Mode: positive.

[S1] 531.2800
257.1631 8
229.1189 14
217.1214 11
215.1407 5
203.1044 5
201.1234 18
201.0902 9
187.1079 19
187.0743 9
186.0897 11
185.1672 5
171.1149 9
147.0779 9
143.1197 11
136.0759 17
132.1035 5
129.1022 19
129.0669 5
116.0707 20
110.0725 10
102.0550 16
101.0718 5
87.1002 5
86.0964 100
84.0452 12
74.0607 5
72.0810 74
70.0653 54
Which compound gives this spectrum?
Fragments with one fitting formula: 116.0707 C5H10NO2+, 102.0550 C4H8NO2+, 86.0964 C5H12N+, 84.0452 C4H6NO+, 72.0810 C4H10N+, 70.0653 C4H8N+. Possible markers: 86.0964 (leucine or isoleucine immonium), 70.0653 (proline immonium). No confident formula. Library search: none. Elutes at 99 s.

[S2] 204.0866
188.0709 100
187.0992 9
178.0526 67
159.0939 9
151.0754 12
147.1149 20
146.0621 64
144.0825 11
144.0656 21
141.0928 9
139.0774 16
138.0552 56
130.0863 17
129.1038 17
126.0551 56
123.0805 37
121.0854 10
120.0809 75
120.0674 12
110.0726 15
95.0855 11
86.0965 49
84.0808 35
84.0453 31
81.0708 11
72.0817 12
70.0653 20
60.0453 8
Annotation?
Ion formula probably C8H14NO5+. A better scan would help confirm this. Elutes at 99 s.

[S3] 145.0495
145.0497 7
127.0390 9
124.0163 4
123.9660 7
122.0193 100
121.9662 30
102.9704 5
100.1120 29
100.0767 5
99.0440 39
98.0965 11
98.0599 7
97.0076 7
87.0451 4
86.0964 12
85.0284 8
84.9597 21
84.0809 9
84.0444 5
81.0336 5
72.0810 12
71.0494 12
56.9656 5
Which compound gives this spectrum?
Neutral losses: CH2O2 to 99.0440, C2H2O3 to 71.0494. Fragments with one fitting formula: 85.0284 C4H5O2+. No confident formula. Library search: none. Elutes at 99 s.

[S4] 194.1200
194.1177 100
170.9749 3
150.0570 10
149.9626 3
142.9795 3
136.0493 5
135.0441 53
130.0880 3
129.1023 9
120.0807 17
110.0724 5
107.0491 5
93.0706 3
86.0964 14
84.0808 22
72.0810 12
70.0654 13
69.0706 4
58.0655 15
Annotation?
Fragments with one fitting formula: 93.0706 C7H9+, 86.0964 C5H12N+, 72.0810 C4H10N+, 69.0706 C5H9+, 58.0655 C3H8N+. Possible markers: 86.0964 (leucine or isoleucine immonium). No confident formula. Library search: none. Elutes at 102 s.

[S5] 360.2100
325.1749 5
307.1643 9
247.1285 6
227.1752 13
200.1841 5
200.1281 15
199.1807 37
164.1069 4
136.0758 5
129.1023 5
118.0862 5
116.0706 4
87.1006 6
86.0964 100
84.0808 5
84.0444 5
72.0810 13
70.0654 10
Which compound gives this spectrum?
[M+H]+ of C16H29N3O6; a weak lead is Leu-Leu-Asp, CC(C)CC(N)C(=O)NC(CC(C)C)C(=O)NC(CC(=O)O)C(=O)O or something close to it. Confidence 0.51. Elutes at 97 s.
Candidates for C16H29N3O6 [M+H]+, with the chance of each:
  Leu-Leu-Asp, CC(C)CC(N)C(=O)NC(CC(C)C)C(=O)NC(CC(=O)O)C(=O)O: 30%
  Leu-Ile-Asp, CCC(C)C(NC(=O)C(N)CC(C)C)C(=O)NC(CC(=O)O)C(=O)O: 7%
  Ile-Leu-Asp, CCC(C)C(N)C(=O)NC(CC(C)C)C(=O)NC(CC(=O)O)C(=O)O: 5%
  Ile-Ile-Asp, CCC(C)C(N)C(=O)NC(C(=O)NC(CC(=O)O)C(=O)O)C(C)CC: 5%
  not listed: 53%
Annotated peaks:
  70.0654 = C4H8N+
  72.0810 = C4H10N+
  84.0444 = C4H6NO+
  84.0808 = C5H10N+
  86.0964 = C5H12N+
  116.0706 = C5H10NO2+
  118.0862 = C5H12NO2+
  129.1023 = C6H13N2O+
  136.0758 = C8H10NO+
  164.1069 = C10H14NO+ (C6H16N2O5 lost)
  199.1807 = C11H23N2O+ (C5H7NO5 lost)
  200.1281 = C10H18NO3+ (C6H12N2O3 lost)
  227.1752 = C12H23N2O2+ (C4H7NO4 lost)
  247.1285 = C10H19N2O5+ (C6H11NO lost)
  307.1643 = C16H23N2O4+ (2 H2O + NH3 lost)
  325.1749 = C16H25N2O5+ (H2O + NH3 lost)

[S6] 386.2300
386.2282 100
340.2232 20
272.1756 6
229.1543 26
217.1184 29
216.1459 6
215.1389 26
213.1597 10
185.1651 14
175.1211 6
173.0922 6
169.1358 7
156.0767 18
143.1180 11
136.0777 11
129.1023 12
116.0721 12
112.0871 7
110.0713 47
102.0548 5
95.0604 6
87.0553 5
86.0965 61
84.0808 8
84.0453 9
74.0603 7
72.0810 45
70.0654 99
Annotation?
Likely formula C18H31N3O6 ([M+H]+, ion C18H32N3O6+). Confidence 0.85. Elutes at 100 s.
Annotated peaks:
  70.0654 = C4H8N+
  72.0810 = C4H10N+
  74.0603 = C3H8NO+
  84.0453 = C4H6NO+
  84.0808 = C5H10N+
  86.0965 = C5H12N+
  87.0553 = C3H7N2O+
  95.0604 = C5H7N2+
  102.0548 = C4H8NO2+
  110.0713 = C5H8N3+
  112.0871 = C5H10N3+
  129.1023 = C6H13N2O+
  143.1180 = C7H15N2O+
  156.0767 = C6H10N3O2+
  173.0922 = C7H13N2O3+
  185.1651 = C10H21N2O+
  213.1597 = C11H21N2O2+ (C7H11NO4 lost)
  215.1389 = C10H19N2O3+ (C8H13NO3 lost)
  217.1184 = C9H17N2O4+ (C9H15NO2 lost)
  229.1543 = C11H21N2O3+ (C7H11NO3 lost)
  272.1756 = C16H22N3O+ (C2H10O5 lost)
  340.2232 = C17H30N3O4+ (CH2O2 lost)
  386.2282 = C18H32N3O6+ (precursor)

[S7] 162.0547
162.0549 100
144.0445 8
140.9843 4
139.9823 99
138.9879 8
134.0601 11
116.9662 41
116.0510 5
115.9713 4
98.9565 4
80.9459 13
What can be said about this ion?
Composition C9H8NO2+; not identified further. A better scan would help confirm this. Much of the strong signal is not assigned to this ion. Elutes at 99 s.

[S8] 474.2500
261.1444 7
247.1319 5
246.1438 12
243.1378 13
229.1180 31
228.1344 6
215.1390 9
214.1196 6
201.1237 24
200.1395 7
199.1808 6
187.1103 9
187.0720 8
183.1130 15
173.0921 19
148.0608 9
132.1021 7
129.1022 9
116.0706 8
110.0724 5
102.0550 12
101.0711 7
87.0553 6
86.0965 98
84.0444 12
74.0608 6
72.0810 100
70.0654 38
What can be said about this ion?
Fragments with one fitting formula: 116.0706 C5H10NO2+, 102.0550 C4H8NO2+, 101.0711 C4H9N2O+, 87.0553 C3H7N2O+, 86.0965 C5H12N+, 84.0444 C4H6NO+, 74.0608 C3H8NO+, 72.0810 C4H10N+, 70.0654 C4H8N+. Possible markers: 86.0965 (leucine or isoleucine immonium), 70.0654 (proline immonium). No confident formula. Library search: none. Elutes at 102 s.

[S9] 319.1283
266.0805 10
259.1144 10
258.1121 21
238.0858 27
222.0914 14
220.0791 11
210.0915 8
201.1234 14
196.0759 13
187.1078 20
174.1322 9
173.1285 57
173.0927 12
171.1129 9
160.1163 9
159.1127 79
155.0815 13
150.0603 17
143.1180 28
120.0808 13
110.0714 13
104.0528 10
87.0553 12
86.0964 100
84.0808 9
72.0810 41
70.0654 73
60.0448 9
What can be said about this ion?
Ion formula probably C16H19N2O5+. The call may need more than this one scan. Confidence 0.56. Elutes at 104 s.
Annotated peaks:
  60.0448 = C2H6NO+
  70.0654 = C4H8N+
  72.0810 = C4H10N+
  84.0808 = C5H10N+
  86.0964 = C5H12N+
  87.0553 = C3H7N2O+
  120.0808 = C8H10N+ (C8H9NO5 lost)
  155.0815 = C7H11N2O2+ (C9H8O3 lost)
  171.1129 = C8H15N2O2+ (C8H4O3 lost)
  173.0927 = C7H13N2O3+ (C9H6O2 lost)
  187.1078 = C8H15N2O3+ (C8H4O2 lost)
  196.0759 = C13H10NO+ (C3H9NO4 lost)
  210.0915 = C14H12NO+ (C2H7NO4 lost)
  222.0914 = C15H12NO+ (CH7NO4 lost)
  238.0858 = C15H12NO2+ (CH7NO3 lost)
  258.1121 = C15H16NO3+ (CH3NO2 lost)
  266.0805 = C16H12NO3+ (2 H2O + NH3 lost)

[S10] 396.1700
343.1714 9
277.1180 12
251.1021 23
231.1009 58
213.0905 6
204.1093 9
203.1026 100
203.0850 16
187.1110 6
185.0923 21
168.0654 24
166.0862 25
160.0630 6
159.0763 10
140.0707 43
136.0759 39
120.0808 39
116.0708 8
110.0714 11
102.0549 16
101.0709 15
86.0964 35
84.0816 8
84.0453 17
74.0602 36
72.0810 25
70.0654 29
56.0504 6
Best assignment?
Fragments with one fitting formula: 120.0808 C8H10N+, 116.0708 C5H10NO2+, 102.0549 C4H8NO2+, 101.0709 C4H9N2O+, 86.0964 C5H12N+, 84.0816 C5H10N+, 84.0453 C4H6NO+, 74.0602 C3H8NO+, 72.0810 C4H10N+, 70.0654 C4H8N+, 56.0504 C3H6N+. Possible markers: 120.0808 (phenylalanine immonium), 86.0964 (leucine or isoleucine immonium), 84.0453 (glutamate or glutamine fragment). No confident formula. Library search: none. Elutes at 100 s.

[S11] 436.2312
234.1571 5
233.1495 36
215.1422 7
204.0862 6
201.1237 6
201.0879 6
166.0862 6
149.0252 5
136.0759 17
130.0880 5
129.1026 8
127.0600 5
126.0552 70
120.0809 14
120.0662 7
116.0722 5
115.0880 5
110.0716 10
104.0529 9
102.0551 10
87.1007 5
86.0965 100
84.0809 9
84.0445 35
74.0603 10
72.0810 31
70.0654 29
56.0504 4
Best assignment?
Ion formula probably C18H34N3O9+. Confidence 0.67. Elutes at 110 s.
Annotated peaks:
  56.0504 = C3H6N+
  70.0654 = C4H8N+
  72.0810 = C4H10N+
  74.0603 = C3H8NO+
  84.0445 = C4H6NO+
  84.0809 = C5H10N+
  86.0965 = C5H12N+
  102.0551 = C4H8NO2+
  110.0716 = C5H8N3+
  120.0662 = C4H10NO3+
  120.0809 = C8H10N+
  126.0552 = C6H8NO2+
  129.1026 = C6H13N2O+
  136.0759 = C8H10NO+
  166.0862 = C9H12NO2+
  201.0879 = C8H13N2O4+
  201.1237 = C9H17N2O3+
  204.0862 = C8H14NO5+
  215.1422 = C15H19O+
  233.1495 = C10H21N2O4+

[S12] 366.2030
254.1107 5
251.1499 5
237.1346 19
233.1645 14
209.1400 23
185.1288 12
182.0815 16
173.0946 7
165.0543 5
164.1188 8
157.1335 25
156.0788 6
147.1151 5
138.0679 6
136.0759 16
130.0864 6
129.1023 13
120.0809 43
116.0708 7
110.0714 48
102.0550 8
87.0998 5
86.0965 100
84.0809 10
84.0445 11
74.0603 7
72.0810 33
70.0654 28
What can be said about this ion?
Likely formula C18H27N3O5 ([M+H]+, ion C18H28N3O5+). A better scan would help confirm this. Confidence 0.85. Elutes at 109 s.
Annotated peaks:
  70.0654 = C4H8N+
  72.0810 = C4H10N+
  74.0603 = C3H8NO+
  84.0445 = C4H6NO+
  84.0809 = C5H10N+
  86.0965 = C5H12N+
  102.0550 = C4H8NO2+
  110.0714 = C5H8N3+
  116.0708 = C5H10NO2+
  120.0809 = C8H10N+
  129.1023 = C6H13N2O+
  130.0864 = C6H12NO2+
  136.0759 = C8H10NO+
  157.1335 = C8H17N2O+
  164.1188 = C9H14N3+
  165.0543 = C9H9O3+
  182.0815 = C9H12NO3+ (C9H16N2O2 lost)
  185.1288 = C9H17N2O2+ (C9H11NO3 lost)
  209.1400 = C9H21O5+ (C9H7N3 lost)
  233.1645 = C14H21N2O+ (C4H7NO4 lost)
  237.1346 = C13H19NO3+•

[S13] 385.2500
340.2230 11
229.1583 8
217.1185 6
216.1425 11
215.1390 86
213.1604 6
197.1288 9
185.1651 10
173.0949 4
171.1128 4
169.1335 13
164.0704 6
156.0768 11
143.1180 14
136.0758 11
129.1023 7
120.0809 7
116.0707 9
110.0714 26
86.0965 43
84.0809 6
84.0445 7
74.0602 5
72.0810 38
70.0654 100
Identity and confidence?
Fragments with one fitting formula: 120.0809 C8H10N+, 116.0707 C5H10NO2+, 86.0965 C5H12N+, 84.0809 C5H10N+, 84.0445 C4H6NO+, 74.0602 C3H8NO+, 72.0810 C4H10N+, 70.0654 C4H8N+. Possible markers: 86.0965 (leucine or isoleucine immonium), 70.0654 (proline immonium). No confident formula. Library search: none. Elutes at 103 s.

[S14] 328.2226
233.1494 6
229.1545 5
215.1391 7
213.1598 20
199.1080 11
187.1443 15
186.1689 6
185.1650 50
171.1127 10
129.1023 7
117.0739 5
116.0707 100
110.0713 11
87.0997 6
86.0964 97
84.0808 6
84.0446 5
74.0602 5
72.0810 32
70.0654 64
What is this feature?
[M+H]+ of C16H29N3O4; a weak lead is Leu-Val-Pro, CC(C)CC(N)C(=O)NC(C(=O)N1CCCC1C(=O)O)C(C)C or something close to it. Class: Carboxylic acids and derivatives. Confidence 0.52. Elutes at 100 s.
Candidates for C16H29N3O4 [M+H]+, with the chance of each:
  Ile-Val-Pro, CCC(C)C(N)C(=O)NC(C(=O)N1CCCC1C(=O)O)C(C)C: 10%
  Val-Ile-Pro, CCC(C)C(NC(=O)C(N)C(C)C)C(=O)N1CCCC1C(=O)O: 8%
  Leu-Val-Pro, CC(C)CC(N)C(=O)NC(C(=O)N1CCCC1C(=O)O)C(C)C: 6%
  Val-Leu-Pro, CC(C)CC(NC(=O)C(N)C(C)C)C(=O)N1CCCC1C(=O)O: 4%
  not listed: 72%
Annotated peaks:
  70.0654 = C4H8N+
  72.0810 = C4H10N+
  74.0602 = C3H8NO+
  84.0446 = C4H6NO+
  84.0808 = C5H10N+
  86.0964 = C5H12N+
  110.0713 = C5H8N3+
  116.0707 = C5H10NO2+
  129.1023 = C6H13N2O+ (C10H17NO3 lost)
  171.1127 = C8H15N2O2+ (C8H15NO2 lost)
  185.1650 = C10H21N2O+ (C6H9NO3 lost)
  187.1443 = C9H19N2O2+ (C7H11NO2 lost)
  199.1080 = C9H15N2O3+ (C7H15NO lost)
  213.1598 = C11H21N2O2+ (C5H9NO2 lost)
  215.1391 = C10H19N2O3+ (C6H11NO lost)
  229.1545 = C11H21N2O3+ (C5H9NO lost)
  233.1494 = C10H21N2O4+ (C6H9N lost)

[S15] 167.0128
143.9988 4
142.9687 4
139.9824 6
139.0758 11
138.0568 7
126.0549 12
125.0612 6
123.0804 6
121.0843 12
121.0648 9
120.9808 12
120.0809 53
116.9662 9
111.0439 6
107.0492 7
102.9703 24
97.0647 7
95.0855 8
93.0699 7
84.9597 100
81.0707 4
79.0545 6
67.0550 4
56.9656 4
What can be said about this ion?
Reads as inorganic or metal-containing ion. A better scan would help confirm this. Confidence 0.78. Elutes at 95 s.

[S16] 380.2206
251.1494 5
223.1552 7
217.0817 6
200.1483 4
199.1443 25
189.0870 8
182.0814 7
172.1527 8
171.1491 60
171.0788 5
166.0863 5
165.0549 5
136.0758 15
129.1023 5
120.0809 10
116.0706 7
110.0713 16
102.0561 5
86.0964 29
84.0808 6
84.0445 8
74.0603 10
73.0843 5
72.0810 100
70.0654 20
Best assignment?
[M+H]+ of C19H29N3O5; a weak lead is Val-Val-Tyr, CC(C)C(N)C(=O)NC(C(=O)NC(Cc1ccc(O)cc1)C(=O)O)C(C)C or something close to it. Class: Polypeptides. Confidence 0.56. Elutes at 103 s.
Candidates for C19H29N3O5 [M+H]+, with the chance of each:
  Val-Val-Tyr, CC(C)C(N)C(=O)NC(C(=O)NC(Cc1ccc(O)cc1)C(=O)O)C(C)C: 56%
  not listed: 44%
Annotated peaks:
  70.0654 = C4H8N+
  72.0810 = C4H10N+
  74.0603 = C3H8NO+
  84.0445 = C4H6NO+
  84.0808 = C5H10N+
  86.0964 = C5H12N+
  102.0561 = C4H8NO2+
  110.0713 = C5H8N3+
  116.0706 = C5H10NO2+
  120.0809 = C8H10N+
  129.1023 = C6H13N2O+
  136.0758 = C8H10NO+
  165.0549 = C9H9O3+
  166.0863 = C9H12NO2+
  171.1491 = C9H19N2O+
  182.0814 = C9H12NO3+ (C10H18N2O2 lost)
  189.0870 = C7H13N2O4+ (C12H17NO lost)
  199.1443 = C10H19N2O2+ (C9H11NO3 lost)
  217.0817 = C8H13N2O5+ (C11H17N lost)
  223.1552 = C10H23O5+ (C9H7N3 lost)

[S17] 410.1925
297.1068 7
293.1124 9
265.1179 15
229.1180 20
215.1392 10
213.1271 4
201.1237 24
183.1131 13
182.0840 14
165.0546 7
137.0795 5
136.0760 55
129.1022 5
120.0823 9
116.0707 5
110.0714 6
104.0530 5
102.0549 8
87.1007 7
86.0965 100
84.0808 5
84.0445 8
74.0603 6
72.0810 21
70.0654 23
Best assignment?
[M+H]+ of C19H27N3O7; a weak lead is Ile-Asp-Tyr, CCC(C)C(N)C(=O)NC(CC(=O)O)C(=O)NC(Cc1ccc(O)cc1)C(=O)O or something close to it. Class: Polypeptides. Confidence 0.52. Elutes at 109 s.
Candidates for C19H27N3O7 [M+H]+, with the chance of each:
  Ile-Asp-Tyr, CCC(C)C(N)C(=O)NC(CC(=O)O)C(=O)NC(Cc1ccc(O)cc1)C(=O)O: 37%
  Leu-Asp-Tyr, CC(C)CC(N)C(=O)NC(CC(=O)O)C(=O)NC(Cc1ccc(O)cc1)C(=O)O: 8%
  not listed: 55%
Annotated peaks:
  70.0654 = C4H8N+
  72.0810 = C4H10N+
  74.0603 = C3H8NO+
  84.0445 = C4H6NO+
  84.0808 = C5H10N+
  86.0965 = C5H12N+
  102.0549 = C4H8NO2+
  110.0714 = C5H8N3+
  116.0707 = C5H10NO2+
  129.1022 = C6H13N2O+
  136.0760 = C8H10NO+
  165.0546 = C9H9O3+
  182.0840 = C12H10N2+•
  183.1131 = C9H15N2O2+
  201.1237 = C9H17N2O3+
  213.1271 = C15H17O+ (C4H11N3O6 lost)
  215.1392 = C10H19N2O3+ (C9H9NO4 lost)
  229.1180 = C10H17N2O4+ (C9H11NO3 lost)
  265.1179 = C13H17N2O4+ (C6H11NO3 lost)
  293.1124 = C14H17N2O5+ (C5H11NO2 lost)
  297.1068 = C13H17N2O6+ (C6H11NO lost)

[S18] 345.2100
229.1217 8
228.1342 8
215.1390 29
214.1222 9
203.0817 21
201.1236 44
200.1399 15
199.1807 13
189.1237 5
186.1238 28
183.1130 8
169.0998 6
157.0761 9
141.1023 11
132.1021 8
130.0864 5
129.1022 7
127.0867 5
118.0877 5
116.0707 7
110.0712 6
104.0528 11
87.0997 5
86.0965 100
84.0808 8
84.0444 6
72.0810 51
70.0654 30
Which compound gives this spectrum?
Likely formula C15H28N4O5 ([M+H]+, ion C15H29N4O5+). Confidence 0.91. Elutes at 107 s.
Candidates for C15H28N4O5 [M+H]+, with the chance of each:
  Val-Asn-Ile, CCC(C)C(NC(=O)C(CC(N)=O)NC(=O)C(N)C(C)C)C(=O)O: 19%
  Val-Asn-Leu, CC(C)CC(NC(=O)C(CC(N)=O)NC(=O)C(N)C(C)C)C(=O)O: 5%
  not listed: 76%
Annotated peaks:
  70.0654 = C4H8N+
  72.0810 = C4H10N+
  84.0444 = C4H6NO+
  84.0808 = C5H10N+
  86.0965 = C5H12N+
  110.0712 = C5H8N3+
  116.0707 = C5H10NO2+
  127.0867 = C6H11N2O+
  129.1022 = C6H13N2O+
  130.0864 = C6H12NO2+
  132.1021 = C6H14NO2+
  141.1023 = C7H13N2O+
  157.0761 = C10H9N2+ (C5H20N2O5 lost)
  183.1130 = C9H15N2O2+ (C6H14N2O3 lost)
  186.1238 = C8H16N3O2+ (C7H13NO3 lost)
  189.1237 = C8H17N2O3+ (C7H12N2O2 lost)
  199.1807 = C11H23N2O+ (C4H6N2O4 lost)
  200.1399 = C9H18N3O2+ (C6H11NO3 lost)
  201.1236 = C9H17N2O3+ (C6H12N2O2 lost)
  214.1222 = C14H16NO+ (CH13N3O4 lost)
  215.1390 = C10H19N2O3+ (C5H10N2O2 lost)
  228.1342 = C10H18N3O3+ (C5H11NO2 lost)

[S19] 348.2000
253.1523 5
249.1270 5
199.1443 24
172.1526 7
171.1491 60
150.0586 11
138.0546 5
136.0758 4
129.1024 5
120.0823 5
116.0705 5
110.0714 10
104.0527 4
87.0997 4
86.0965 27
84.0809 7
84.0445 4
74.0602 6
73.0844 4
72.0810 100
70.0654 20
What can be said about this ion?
Fragments with one fitting formula: 86.0965 C5H12N+, 84.0809 C5H10N+, 74.0602 C3H8NO+, 72.0810 C4H10N+, 70.0654 C4H8N+. Possible markers: 86.0965 (leucine or isoleucine immonium), 70.0654 (proline immonium). No confident formula. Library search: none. Elutes at 101 s.

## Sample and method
Sample origin: Mus musculus
Acquired on: Q Exactive
Preparation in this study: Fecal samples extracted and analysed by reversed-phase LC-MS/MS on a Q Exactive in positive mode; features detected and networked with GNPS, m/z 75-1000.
Genotype: Ldlr knockout
Material: feces
Medium: high-fat diet
Health: obstructive sleep apnea model
Method: RPLC positive mode Q Exactive
Time: age 13 weeks
Treatment: intermittent hypoxia and hypercapnia
Study: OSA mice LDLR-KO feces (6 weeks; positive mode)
